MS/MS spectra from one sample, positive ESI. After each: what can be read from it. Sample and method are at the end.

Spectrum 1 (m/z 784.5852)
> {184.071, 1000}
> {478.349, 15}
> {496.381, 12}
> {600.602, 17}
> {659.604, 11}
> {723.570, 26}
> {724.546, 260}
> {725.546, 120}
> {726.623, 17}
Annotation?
Composition C44H83NO8P+; not identified further. tR 20.2 min.

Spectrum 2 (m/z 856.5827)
> {146.982, 377} "C2H5NaO4P+"
> {469.270, 25}
> {513.239, 44} "C27H39NaO6P+"
> {651.536, 193} "C43H71O4+"
> {673.518, 1000}
> {674.527, 45}
> {797.512, 122} "C45H75NaO8P+"
> {856.584, 20} "C48H84NNaO8P+ (precursor)"
What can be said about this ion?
Tentatively the lipid PC 40:6 (C48H84NO8P, [M+Na]+). Estimated probability 0.61. tR 20.2 min.

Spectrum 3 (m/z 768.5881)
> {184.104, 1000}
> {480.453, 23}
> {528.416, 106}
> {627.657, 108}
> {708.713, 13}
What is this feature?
Best ion formula, uncertain: C44H83NO7P+. Much of the strong signal is not assigned to this ion. tR 20.5 min.

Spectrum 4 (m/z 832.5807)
> {146.982, 492} "C2H5NaO4P+"
> {203.180, 14}
> {341.306, 90} "C21H41O3+"
> {342.309, 14}
> {469.270, 20}
> {489.238, 52} "C25H39NaO6P+"
> {506.362, 10}
> {627.536, 155} "C41H71O4+"
> {628.540, 51}
> {649.518, 1000}
> {650.521, 352}
> {773.510, 168} "C43H75NaO8P+"
> {774.514, 66}
> {832.584, 44} "C46H84NNaO8P+ (precursor)"
What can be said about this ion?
Best ion formula, uncertain: C46H84NNaO8P+. Estimated probability 0.77. tR 20.6 min.

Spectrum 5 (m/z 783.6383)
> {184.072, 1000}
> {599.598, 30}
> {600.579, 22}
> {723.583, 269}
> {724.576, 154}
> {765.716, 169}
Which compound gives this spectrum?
Best ion formula, uncertain: C45H88N2O6P+. tR 20.7 min.

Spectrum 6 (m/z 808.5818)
> {146.982, 534} "C2H5NaO4P+"
> {465.238, 34}
> {469.271, 12}
> {502.331, 10}
> {524.313, 12}
> {603.536, 299} "C39H71O4+"
> {625.517, 1000}
> {749.510, 649} "C41H75NaO8P+"
> {808.585, 410} "C44H84NNaO8P+ (precursor)"
What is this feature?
Best ion formula, uncertain: C44H84NNaO8P+. Class: Glycerophospholipids. Estimated probability 0.64. tR 20.8 min.

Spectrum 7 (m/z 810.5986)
> {184.058, 346}
> {524.387, 11}
> {625.586, 17}
> {626.593, 117}
> {627.603, 28}
> {749.605, 89}
> {750.616, 1000}
> {751.586, 270} "C44H82NO6P+•"
Annotation?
Best ion formula, uncertain: C46H85NO8P+. This scan alone may not settle the call. Estimated probability 0.67. tR 20.9 min.

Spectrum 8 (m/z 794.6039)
> {184.098, 1000} "C9H14NO3+"
> {480.476, 29}
> {554.431, 124}
> {652.660, 17}
> {653.646, 234}
> {734.745, 20}
> {750.663, 16}
Annotation?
C46H85NO7P+; most likely C46H84NO7P as [M+H]+. No structure assigned. This scan alone may not settle the call. Estimated probability 0.77. tR 21.0 min.

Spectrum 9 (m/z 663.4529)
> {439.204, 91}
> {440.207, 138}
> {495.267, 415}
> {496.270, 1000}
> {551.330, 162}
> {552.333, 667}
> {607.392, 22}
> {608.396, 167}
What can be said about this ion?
Likely Tris(2,4-di-tert-butylphenyl)phosphate, CC(C)(C)c1ccc(OP(=O)(Oc2ccc(C(C)(C)C)cc2C(C)(C)C)Oc2ccc(C(C)(C)C)cc2C(C)(C)C)c(C(C)(C)C)c1 (C42H63O4P, [M+H]+). tR 21.1 min.

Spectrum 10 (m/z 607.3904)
> {383.141, 39}
> {439.204, 310} "C26H32O4P+"
> {495.266, 1000} "C30H40O4P+"
> {551.330, 193} "C34H48O4P+"
> {607.393, 12} "C38H56O4P+ (precursor)"
Annotation?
C38H56O4P+; most likely C38H55O4P as [M+H]+. No structure assigned. Class: Organic phosphoric acids and derivatives. Estimated probability 0.88. tR 21.1 min.
Candidates for C38H55O4P [M+H]+, with the chance of each: CC(C)(C)c1ccc(OP(=O)(Oc2ccc(C(C)(C)C)cc2C(C)(C)C)Oc2ccc(C(C)(C)C)cc2C(C)(C)C)cc1 (in silico): 16% | (2-tert-butylphenyl) bis(2,4-ditert-butylphenyl) phosphate, CC(C)(C)c1ccc(OP(=O)(Oc2ccccc2C(C)(C)C)Oc2ccc(C(C)(C)C)cc2C(C)(C)C)c(C(C)(C)C)c1: 4% | not listed: 80%

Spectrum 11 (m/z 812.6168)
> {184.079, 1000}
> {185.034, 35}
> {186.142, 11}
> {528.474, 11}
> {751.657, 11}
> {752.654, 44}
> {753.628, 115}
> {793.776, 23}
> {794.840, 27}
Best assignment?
Best ion formula, uncertain: C46H87NO8P+. This scan alone may not settle the call. Much of the strong signal is not assigned to this ion. tR 21.2 min.

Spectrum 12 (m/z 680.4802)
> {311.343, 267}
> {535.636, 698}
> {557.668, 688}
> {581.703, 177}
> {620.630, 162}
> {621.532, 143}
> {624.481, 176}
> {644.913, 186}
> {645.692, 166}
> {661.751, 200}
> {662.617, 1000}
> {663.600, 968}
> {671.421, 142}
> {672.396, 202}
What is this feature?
Best ion formula, uncertain: C42H67NO4P+. This ion alone may not settle the call. tR 21.2 min.

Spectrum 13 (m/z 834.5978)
> {146.982, 684} "C2H5NaO4P+"
> {184.073, 19}
> {469.270, 22}
> {491.254, 61} "C25H41NaO6P+"
> {506.360, 11}
> {528.347, 11}
> {629.551, 370}
> {651.532, 1000}
> {775.525, 244} "C43H77NaO8P+"
> {834.598, 83} "C46H86NNaO8P+ (precursor)"
Annotation?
Best ion formula, uncertain: C46H86NNaO8P+. Estimated probability 0.59. tR 21.3 min.

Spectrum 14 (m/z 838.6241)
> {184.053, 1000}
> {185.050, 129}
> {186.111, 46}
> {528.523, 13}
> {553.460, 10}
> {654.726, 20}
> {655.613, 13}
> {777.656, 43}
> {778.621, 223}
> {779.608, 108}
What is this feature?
Tentatively the lipid PC 40:5 (C48H86NO8P, [M+H]+). What was isolated is the M+2 isotope of that ion. Estimated probability 0.62. tR 21.4 min.

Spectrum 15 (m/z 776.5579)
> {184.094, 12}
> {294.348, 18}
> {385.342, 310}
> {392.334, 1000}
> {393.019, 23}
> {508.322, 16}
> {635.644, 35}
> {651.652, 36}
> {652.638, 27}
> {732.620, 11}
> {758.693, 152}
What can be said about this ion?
Composition C45H79NO7P+; not identified further. This scan alone may not settle the call. tR 21.5 min.

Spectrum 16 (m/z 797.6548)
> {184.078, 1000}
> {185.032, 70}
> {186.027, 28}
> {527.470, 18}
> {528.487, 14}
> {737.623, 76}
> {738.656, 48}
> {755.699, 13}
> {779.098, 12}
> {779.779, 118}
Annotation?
Best ion formula, uncertain: C46H90N2O6P+. This scan alone may not settle the call. Much of the strong signal is not assigned to this ion. tR 21.5 min.

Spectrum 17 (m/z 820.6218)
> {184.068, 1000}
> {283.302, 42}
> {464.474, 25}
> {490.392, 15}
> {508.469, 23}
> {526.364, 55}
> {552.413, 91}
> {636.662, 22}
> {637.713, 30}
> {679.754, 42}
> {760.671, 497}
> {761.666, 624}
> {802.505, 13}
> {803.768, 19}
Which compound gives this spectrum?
Best ion formula, uncertain: C48H87NO7P+. Much of the strong signal is not assigned to this ion. tR 21.6 min.

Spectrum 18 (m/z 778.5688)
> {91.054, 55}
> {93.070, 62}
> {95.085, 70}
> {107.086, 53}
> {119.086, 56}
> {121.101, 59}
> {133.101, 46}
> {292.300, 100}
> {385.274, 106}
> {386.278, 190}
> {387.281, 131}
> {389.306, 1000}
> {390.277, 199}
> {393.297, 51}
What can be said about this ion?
Small ions: 121.101 C9H13+, 119.086 C9H11+, 107.086 C8H11+, 95.085 C7H11+, 93.070 C7H9+, 91.054 C7H7+. No confident formula. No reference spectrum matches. tR 21.6 min.

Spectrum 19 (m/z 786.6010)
> {184.061, 1000} "C8H10NO4+"
> {185.052, 18}
> {524.369, 12}
> {631.701, 12}
> {639.605, 13}
> {661.626, 66}
> {662.633, 58}
> {725.697, 13}
> {726.599, 131}
> {727.574, 69}
> {768.752, 20}
> {769.578, 15}
What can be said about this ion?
Best ion formula, uncertain: C44H85NO8P+. This scan alone may not settle the call. Estimated probability 0.89. tR 21.6 min.

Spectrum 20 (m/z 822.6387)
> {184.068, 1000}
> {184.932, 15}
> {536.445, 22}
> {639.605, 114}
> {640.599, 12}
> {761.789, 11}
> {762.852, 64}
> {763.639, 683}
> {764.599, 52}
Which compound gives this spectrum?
Best ion formula, uncertain: C48H89NO7P+. This scan alone may not settle the call. Much of the strong signal is not assigned to this ion. tR 21.7 min.

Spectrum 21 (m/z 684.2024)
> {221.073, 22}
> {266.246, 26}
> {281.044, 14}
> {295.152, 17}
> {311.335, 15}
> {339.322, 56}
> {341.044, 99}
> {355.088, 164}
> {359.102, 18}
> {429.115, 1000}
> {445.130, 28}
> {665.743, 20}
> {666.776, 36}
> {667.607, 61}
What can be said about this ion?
Likely siloxane background ion. This scan alone may not settle the call. Estimated probability 0.93. tR 21.8 min.

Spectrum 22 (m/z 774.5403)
> {120.966, 181}
> {145.998, 46} "C2H6NNaO3P+"
> {164.009, 281} "C2H8NNaO4P+"
> {184.074, 1000}
> {185.077, 198}
> {186.078, 61}
> {307.300, 119} "C21H39O+"
> {445.270, 41}
> {463.223, 171} "C23H37NaO6P+"
> {611.541, 60} "C41H71O3+"
> {633.523, 354}
> {651.533, 46}
> {731.500, 448} "C41H73NaO7P+"
> {774.543, 37} "C43H78NNaO7P+ (precursor)"
What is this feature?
Best ion formula, uncertain: C43H78NNaO7P+. Class: Glycerophospholipids. This scan alone may not settle the call. Estimated probability 0.76. tR 21.9 min.

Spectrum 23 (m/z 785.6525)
> {184.099, 1000} "C12H12N2+•"
> {601.601, 23}
> {602.579, 15}
> {725.610, 221}
> {726.599, 132}
> {767.751, 185}
What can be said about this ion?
C45H90N2O6P+; most likely C45H89N2O6P as [M+H]+. No structure assigned. Estimated probability 0.83. tR 21.9 min.

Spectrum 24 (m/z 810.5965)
> {146.982, 765} "C2H5NaO4P+"
> {184.074, 123}
> {265.252, 12}
> {467.254, 45} "C23H41NaO6P+"
> {469.272, 14}
> {504.344, 12}
> {506.362, 12}
> {605.551, 430} "C39H73O4+"
> {626.574, 38}
> {627.532, 1000} "C39H72NaO4+"
> {750.568, 40}
> {751.525, 605} "C41H77NaO8P+"
> {810.599, 336} "C44H86NNaO8P+ (precursor)"
What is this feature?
Best ion formula, uncertain: C44H86NNaO8P+. This scan alone may not settle the call. Estimated probability 0.83. tR 22.1 min.

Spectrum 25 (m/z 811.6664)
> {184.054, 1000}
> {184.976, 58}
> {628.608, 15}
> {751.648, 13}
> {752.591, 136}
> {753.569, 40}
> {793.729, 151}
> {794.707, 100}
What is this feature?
Best ion formula, uncertain: C47H92N2O6P+. This scan alone may not settle the call. tR 22.1 min.

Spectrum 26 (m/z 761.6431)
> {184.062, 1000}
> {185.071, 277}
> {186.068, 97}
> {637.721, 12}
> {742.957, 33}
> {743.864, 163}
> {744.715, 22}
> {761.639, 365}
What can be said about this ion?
Best ion formula, uncertain: C43H88N2O6P+. What was isolated is the M+2 isotope of that ion. tR 22.2 min.

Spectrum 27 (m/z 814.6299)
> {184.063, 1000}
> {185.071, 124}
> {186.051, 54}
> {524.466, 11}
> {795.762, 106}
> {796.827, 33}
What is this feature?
Composition C46H89NO8P+; not identified further. This scan alone may not settle the call. tR 22.2 min.

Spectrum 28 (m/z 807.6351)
> {146.982, 130} "C2H5NaO4P+"
> {184.074, 10}
> {584.578, 32}
> {602.589, 24}
> {624.570, 1000}
> {625.574, 182}
> {748.563, 293} "C42H80NNaO6P+"
> {749.567, 58}
> {807.637, 21} "C45H89N2NaO6P+ (precursor)"
Annotation?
Tentatively the lipid SM 40:2;O2 (C45H89N2O6P, [M+Na]+). Estimated probability 0.50. tR 22.2 min.

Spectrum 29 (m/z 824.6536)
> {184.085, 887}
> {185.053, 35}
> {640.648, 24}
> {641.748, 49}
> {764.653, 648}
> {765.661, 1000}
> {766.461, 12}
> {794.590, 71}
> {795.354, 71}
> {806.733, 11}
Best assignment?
Best ion formula, uncertain: C48H91NO7P+. This scan alone may not settle the call. tR 22.3 min.

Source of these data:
Sample origin: Homo sapiens
Acquired on: LTQ Velos ETD
Study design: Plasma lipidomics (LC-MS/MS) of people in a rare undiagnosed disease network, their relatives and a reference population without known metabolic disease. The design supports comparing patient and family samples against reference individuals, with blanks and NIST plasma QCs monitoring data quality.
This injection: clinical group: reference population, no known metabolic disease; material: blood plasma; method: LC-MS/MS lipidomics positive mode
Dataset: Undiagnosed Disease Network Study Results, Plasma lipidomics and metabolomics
